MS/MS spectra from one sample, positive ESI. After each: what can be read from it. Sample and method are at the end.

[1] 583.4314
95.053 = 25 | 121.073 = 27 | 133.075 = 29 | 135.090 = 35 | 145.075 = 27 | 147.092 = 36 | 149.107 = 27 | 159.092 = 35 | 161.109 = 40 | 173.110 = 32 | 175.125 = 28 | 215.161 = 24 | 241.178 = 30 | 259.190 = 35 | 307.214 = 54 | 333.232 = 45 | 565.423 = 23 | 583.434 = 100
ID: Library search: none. No confident formula. Small ions: 149.107 C9H13N2+. Eluted at 8.5 min.

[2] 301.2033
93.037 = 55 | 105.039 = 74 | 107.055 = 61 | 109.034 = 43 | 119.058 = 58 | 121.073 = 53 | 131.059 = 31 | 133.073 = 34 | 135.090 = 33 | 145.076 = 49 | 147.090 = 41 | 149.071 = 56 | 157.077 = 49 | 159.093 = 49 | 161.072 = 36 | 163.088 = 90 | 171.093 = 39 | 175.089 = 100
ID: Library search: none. No confident formula. Small ions: 149.071 C8H9N2O+. Eluted at 8.5 min.

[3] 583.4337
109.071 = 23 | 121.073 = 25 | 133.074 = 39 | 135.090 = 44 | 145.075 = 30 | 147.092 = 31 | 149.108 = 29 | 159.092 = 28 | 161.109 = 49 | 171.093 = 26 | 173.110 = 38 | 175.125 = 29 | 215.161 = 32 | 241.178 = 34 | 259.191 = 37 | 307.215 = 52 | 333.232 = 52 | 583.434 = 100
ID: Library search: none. No confident formula. Small ions: 149.108 C9H13N2+. Eluted at 8.5 min.

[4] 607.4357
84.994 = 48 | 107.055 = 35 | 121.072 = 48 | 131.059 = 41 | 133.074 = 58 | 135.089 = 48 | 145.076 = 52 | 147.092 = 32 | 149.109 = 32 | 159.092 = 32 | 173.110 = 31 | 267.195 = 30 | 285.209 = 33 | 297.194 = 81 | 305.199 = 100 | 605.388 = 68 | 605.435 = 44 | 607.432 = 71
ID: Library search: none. No confident formula. Eluted at 8.4 min.

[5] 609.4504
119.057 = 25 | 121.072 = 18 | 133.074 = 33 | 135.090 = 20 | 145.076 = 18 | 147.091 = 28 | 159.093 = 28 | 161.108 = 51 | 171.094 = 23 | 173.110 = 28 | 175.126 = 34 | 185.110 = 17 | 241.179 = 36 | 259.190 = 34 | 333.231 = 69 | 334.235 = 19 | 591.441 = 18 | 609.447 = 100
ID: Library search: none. No confident formula. Eluted at 8.7 min.

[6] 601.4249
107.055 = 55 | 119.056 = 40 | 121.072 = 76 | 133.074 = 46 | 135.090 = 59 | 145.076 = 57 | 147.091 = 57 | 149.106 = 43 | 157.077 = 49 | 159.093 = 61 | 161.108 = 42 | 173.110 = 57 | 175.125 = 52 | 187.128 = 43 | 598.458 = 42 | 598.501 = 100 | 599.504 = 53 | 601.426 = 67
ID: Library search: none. No confident formula. Small ions: 161.108 C10H13N2+. Eluted at 8.6 min.

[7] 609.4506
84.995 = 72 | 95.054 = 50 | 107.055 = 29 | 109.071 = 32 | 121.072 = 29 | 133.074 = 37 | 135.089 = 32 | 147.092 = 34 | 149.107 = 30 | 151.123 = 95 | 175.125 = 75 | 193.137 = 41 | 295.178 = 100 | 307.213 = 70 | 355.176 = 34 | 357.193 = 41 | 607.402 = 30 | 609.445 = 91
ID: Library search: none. No confident formula. Small ions: 151.123 C9H15N2+. Eluted at 8.7 min.

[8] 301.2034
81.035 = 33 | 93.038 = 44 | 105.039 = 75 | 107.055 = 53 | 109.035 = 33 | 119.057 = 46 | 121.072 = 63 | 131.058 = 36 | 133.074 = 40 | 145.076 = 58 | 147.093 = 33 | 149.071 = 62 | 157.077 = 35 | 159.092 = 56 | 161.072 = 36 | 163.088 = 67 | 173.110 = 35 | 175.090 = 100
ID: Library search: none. No confident formula. Eluted at 8.5 min.

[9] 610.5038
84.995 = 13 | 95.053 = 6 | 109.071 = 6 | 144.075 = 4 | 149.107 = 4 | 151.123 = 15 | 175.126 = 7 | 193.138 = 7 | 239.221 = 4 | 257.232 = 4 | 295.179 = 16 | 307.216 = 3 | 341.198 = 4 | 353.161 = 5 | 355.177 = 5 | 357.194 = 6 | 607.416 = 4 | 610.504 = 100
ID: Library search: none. No confident formula. Small ions: 151.123 C9H15N2+, 149.107 C9H13N2+. Eluted at 8.8 min.

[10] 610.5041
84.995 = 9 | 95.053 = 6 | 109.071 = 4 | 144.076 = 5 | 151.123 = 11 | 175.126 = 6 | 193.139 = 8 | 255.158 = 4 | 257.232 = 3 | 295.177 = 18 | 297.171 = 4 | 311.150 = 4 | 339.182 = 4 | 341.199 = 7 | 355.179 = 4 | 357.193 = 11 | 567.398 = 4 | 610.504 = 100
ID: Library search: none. No confident formula. Small ions: 151.123 C9H15N2+, 144.076 C5H10N3O2+. Eluted at 8.8 min.

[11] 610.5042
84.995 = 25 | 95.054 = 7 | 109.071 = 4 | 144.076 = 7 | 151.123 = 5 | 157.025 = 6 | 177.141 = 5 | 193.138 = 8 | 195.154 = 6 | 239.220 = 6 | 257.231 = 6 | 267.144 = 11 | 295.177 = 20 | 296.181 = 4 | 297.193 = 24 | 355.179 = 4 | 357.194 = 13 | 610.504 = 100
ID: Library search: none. No confident formula. Small ions: 151.123 C9H15N2+. Eluted at 8.9 min.

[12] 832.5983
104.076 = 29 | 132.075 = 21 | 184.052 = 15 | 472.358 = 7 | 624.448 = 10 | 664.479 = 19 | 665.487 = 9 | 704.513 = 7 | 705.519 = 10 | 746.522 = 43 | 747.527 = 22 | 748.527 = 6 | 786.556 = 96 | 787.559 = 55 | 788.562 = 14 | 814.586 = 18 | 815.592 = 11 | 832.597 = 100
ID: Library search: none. No confident formula. Losses from the precursor: H2O to 814.586, C2H6O to 786.556. Eluted at 8.9 min.

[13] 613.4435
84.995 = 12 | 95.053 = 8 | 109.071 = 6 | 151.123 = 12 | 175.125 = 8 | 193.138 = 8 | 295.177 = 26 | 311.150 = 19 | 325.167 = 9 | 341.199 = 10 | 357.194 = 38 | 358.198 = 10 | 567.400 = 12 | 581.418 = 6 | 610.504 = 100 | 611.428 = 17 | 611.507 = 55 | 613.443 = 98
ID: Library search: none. No confident formula. Losses from the precursor: C2H6O to 567.400. Small ions: 151.123 C9H15N2+. Eluted at 8.8 min.

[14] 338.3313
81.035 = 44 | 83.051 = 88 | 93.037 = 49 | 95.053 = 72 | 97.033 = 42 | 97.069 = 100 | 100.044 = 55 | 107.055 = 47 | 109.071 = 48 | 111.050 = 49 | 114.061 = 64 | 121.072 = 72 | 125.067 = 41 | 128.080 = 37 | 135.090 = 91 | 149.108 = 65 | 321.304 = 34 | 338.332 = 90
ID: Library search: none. No confident formula. Losses from the precursor: NH3 to 321.304. Eluted at 8.7 min.

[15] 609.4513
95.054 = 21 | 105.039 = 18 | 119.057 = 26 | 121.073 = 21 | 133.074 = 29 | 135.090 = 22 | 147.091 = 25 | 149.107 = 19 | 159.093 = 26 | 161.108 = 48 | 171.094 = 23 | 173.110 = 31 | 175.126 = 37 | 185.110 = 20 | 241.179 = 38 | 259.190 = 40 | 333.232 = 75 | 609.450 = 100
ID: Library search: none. No confident formula. Small ions: 149.107 C9H13N2+. Eluted at 8.7 min.

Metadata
Species: Lobophytum sp.
MS platform: maXis
Sample: material: soft coral extract
Project: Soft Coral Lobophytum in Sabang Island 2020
